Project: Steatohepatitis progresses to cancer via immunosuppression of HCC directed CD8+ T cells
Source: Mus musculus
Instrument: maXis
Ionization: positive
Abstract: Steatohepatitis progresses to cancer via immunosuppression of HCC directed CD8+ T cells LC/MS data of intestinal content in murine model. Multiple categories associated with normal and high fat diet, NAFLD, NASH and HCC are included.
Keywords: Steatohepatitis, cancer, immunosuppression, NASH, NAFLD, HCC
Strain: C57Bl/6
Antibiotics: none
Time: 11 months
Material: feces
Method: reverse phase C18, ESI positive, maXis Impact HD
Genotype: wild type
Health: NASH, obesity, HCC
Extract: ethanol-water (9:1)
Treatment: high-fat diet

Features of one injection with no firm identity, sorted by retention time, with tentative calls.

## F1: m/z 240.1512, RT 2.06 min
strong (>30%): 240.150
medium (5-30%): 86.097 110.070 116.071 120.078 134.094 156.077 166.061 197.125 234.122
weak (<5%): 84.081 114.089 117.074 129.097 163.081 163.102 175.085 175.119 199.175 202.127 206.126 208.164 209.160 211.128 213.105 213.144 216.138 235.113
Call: Low-mass fragments fit 86.097 C5H12N+, 84.081 C5H10N+.

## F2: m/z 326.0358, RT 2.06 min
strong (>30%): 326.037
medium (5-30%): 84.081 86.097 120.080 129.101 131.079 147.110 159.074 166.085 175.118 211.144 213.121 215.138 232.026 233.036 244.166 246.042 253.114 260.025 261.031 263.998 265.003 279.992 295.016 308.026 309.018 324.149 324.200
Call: Likely Urothion, CSc1c(C(O)CO)sc2nc3nc(N)[nH]c(=O)c3nc12 (C11H11N5O3S2, [M+H]+).

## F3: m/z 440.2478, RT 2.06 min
strong (>30%): 171.111 199.143 [C10H19N2O2+] 215.139 [C10H19N2O3+] 227.101 [C10H15N2O4+] 230.112 [C9H16N3O4+] 328.186 [C15H26N3O5+] 354.171 440.250 [precursor]
medium (5-30%): 86.096 [C5H12N+] 100.072 110.071 [C5H8N3+] 116.070 [C5H10NO2+] 143.116 153.138 [C9H17N2+] 154.120 181.133 [C10H17N2O+] 183.150 [C10H19N2O+] 201.124 [C9H17N2O3+] 209.093 211.146 [C16H19+] 212.102 [C9H14N3O3+] 213.087 [C9H13N2O4+] 213.123 [C10H17N2O3+] 229.117 [C10H17N2O4+] 327.165 [C14H23N4O5+] 354.674 355.172 437.739
Call: C20H34N5O6+; most likely C20H33N5O6 as [M+H]+. No structure assigned. A better scan would help confirm this. (p = 0.77)

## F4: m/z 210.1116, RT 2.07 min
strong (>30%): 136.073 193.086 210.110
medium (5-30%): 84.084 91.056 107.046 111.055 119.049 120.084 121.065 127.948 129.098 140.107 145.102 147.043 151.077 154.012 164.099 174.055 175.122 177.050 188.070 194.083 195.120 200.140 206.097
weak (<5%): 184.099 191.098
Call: The ion is C11H16NO3+.

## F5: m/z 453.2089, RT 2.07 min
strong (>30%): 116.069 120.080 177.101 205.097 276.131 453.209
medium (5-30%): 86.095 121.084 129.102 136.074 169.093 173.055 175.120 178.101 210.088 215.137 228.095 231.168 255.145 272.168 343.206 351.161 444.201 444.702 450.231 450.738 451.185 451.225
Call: Neutral losses: C12H20O10 to 129.102. Low-mass fragments fit 116.069 C5H10NO2+, 86.095 C5H12N+.

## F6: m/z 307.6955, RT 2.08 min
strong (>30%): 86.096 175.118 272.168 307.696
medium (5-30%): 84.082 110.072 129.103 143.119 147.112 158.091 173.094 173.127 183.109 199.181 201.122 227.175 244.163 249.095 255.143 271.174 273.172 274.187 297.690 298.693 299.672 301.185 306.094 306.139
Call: Low-mass fragments fit 86.096 C5H12N+, 84.082 C5H10N+.

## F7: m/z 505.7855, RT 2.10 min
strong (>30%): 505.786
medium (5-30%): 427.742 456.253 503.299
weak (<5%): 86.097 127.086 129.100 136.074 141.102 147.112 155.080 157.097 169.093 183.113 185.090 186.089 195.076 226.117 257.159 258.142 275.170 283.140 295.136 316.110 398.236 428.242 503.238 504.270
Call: Neutral losses: C6H6 to 427.742. Low-mass fragments fit 86.097 C5H12N+.

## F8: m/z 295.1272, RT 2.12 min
strong (>30%): 86.096 [C5H12N+] 120.080 [C8H10N+] 166.086 [C9H12NO2+] 295.129 [precursor]
medium (5-30%): 84.082 [C5H10N+] 116.070 [C5H10NO2+] 129.100 [C6H13N2O+] 130.052 130.087 [C6H12NO2+] 132.101 [C6H14NO2+] 136.077 143.118 [C7H15N2O+] 148.108 157.133 165.105 171.111 [C8H15N2O2+] 173.133 [C13H17+] 182.082 [C9H12NO3+] 189.078 201.122 205.095 [C11H13N2O2+] 213.163 215.136 229.152 260.196 278.102 [C14H16NO5+] 279.127 285.183
Call: C14H19N2O5+; most likely C14H18N2O5 as [M+H]+. No structure assigned. (p = 0.73).
Structure candidates for C14H18N2O5 [M+H]+, most likely first: 30% Glutamylphenylalanine, NC(CCC(=O)NC(Cc1ccccc1)C(=O)O)C(=O)O; 70% none of these

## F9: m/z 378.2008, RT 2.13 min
strong (>30%): 116.071 [C5H10NO2+] 120.079 [C8H10N+] 136.075 [C8H10NO+] 263.138 [C14H19N2O3+] 279.131 [C14H19N2O4+] 378.201 [precursor]
medium (5-30%): 86.097 [C5H12N+] 129.067 [C5H9N2O2+] 129.101 [C6H13N2O+] 133.058 147.043 [C9H7O2+] 147.112 [C6H15N2O2+] 156.074 167.079 185.093 187.141 209.095 215.140 216.100 [C13H14NO2+] 217.132 [C13H17N2O+] 233.126 [C13H17N2O2+] 237.125 246.110 247.114 261.085 [C13H13N2O4+] 264.137 [C18H18NO+] 359.140 376.190
Call: C19H28N3O5+; most likely C19H27N3O5 as [M+H]+. No structure assigned. A better scan would help confirm this. (p = 0.77).
Structure candidates for C19H27N3O5 [M+H]+, most likely first: 24% Val-Tyr-Pro, CC(C)C(N)C(=O)NC(Cc1ccc(O)cc1)C(=O)N1CCCC1C(=O)O; 16% Tyr-Val-Pro, CC(C)C(NC(=O)C(N)Cc1ccc(O)cc1)C(=O)N1CCCC1C(=O)O; 60% none of these

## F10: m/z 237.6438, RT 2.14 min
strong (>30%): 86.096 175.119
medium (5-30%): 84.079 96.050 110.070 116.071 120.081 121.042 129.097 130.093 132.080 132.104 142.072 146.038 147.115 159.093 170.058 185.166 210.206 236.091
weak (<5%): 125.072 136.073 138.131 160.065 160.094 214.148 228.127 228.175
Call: No confident match or formula.

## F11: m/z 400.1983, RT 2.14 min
strong (>30%): 86.096 [C5H12N+] 110.072 [C5H8N3+] 235.116 [C11H15N4O2+] 263.137 [C14H19N2O3+] 400.200 [precursor]
medium (5-30%): 101.070 [C4H9N2O+] 116.072 [C5H10NO2+] 120.080 [C8H10N+] 129.104 130.088 136.075 [C8H10NO+] 156.074 [C6H10N3O2+] 185.127 [C9H17N2O2+] 186.123 [C8H16N3O2+] 187.105 187.146 [C14H19+] 189.084 214.113 217.079 229.118 [C10H17N2O4+] 229.153 [C11H21N2O3+] 244.164 285.150 300.189 307.681 397.704 398.197 398.227
Call: Tentative composition C20H26N5O4+. A better scan would help confirm this. (p = 0.64).
Structure candidates for C20H25N5O4 [M+H]+, most likely first: 17% NC(Cc1cnc[nH]1)C(=O)N1CCCC1C(=O)NC(Cc1ccccc1)C(=O)O; 3% O=C(O)C(Cc1ccccc1)NC(=O)C(Cc1cnc[nH]1)NC(=O)C1CCCN1; 80% none of these

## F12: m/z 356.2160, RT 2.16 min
strong (>30%): 356.217 [precursor]
medium (5-30%): 86.096 [C5H12N+] 101.072 [C4H9N2O+] 110.071 [C5H8N3+] 116.069 [C5H10NO2+] 118.085 [C5H12NO2+] 120.079 [C8H10N+] 132.102 [C6H14NO2+] 136.073 147.112 [C6H15N2O2+] 156.075 [C6H10N3O2+] 175.084 [C10H11N2O+] 183.112 [C9H15N2O2+] 197.128 [C10H17N2O2+] 200.135 201.120 [C9H17N2O3+] 214.118 [C9H16N3O3+] 228.136 [C15H18NO+] 229.116 [C10H17N2O4+] 229.154 [C11H21N2O3+] 310.210 [C16H28N3O3+] 340.152 341.212 342.200 [C16H28N3O5+] 354.213
weak (<5%): 183.148 [C10H19N2O+] 227.101 [C10H15N2O4+] 242.145
Call: Tentative composition C17H30N3O5+. Another ion of the same compound would help confirm this. (p = 0.58)

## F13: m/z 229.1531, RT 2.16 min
strong (>30%): 86.099 116.070 [C5H10NO2+] 229.152 [precursor]
medium (5-30%): 84.082 [C5H10N+] 120.065 [C4H10NO3+] 129.102 [C6H13N2O+] 132.100 [C6H14NO2+] 141.099 143.118 [C7H15N2O+] 147.113 [C6H15N2O2+] 151.122 [C9H15N2+] 153.020 156.096 159.091 [C10H11N2+] 170.062 172.121 182.124 184.097 [C9H14NO3+] 187.043 193.095 201.030 205.143 206.113 207.149 210.158 211.130 212.096 216.133
Call: C11H21N2O3+; most likely C11H20N2O3 as [M+H]+. No structure assigned. (p = 0.82)

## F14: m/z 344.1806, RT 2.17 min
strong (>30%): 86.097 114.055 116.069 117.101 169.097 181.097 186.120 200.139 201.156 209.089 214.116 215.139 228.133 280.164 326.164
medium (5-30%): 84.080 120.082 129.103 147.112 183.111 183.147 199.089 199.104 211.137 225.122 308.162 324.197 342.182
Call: Neutral losses: CH2O2 + H2O to 280.164, C5H7NO3 to 215.139. Low-mass fragments fit 117.101 C5H13N2O+, 116.069 C5H10NO2+, 114.055 C5H8NO2+, 86.097 C5H12N+, 84.080 C5H10N+. Formula candidates: C15H26N3O6+ (77% of fragment height).

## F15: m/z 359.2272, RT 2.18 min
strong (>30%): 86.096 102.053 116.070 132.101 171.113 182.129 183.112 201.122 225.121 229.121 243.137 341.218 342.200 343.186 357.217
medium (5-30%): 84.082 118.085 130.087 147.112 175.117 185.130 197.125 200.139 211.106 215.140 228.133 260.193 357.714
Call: Neutral losses: NH3 to 342.200, H2O to 341.218. Low-mass fragments fit 130.087 C6H12NO2+, 118.085 C5H12NO2+, 116.070 C5H10NO2+, 102.053 C4H8NO2+, 86.096 C5H12N+, 84.082 C5H10N+.
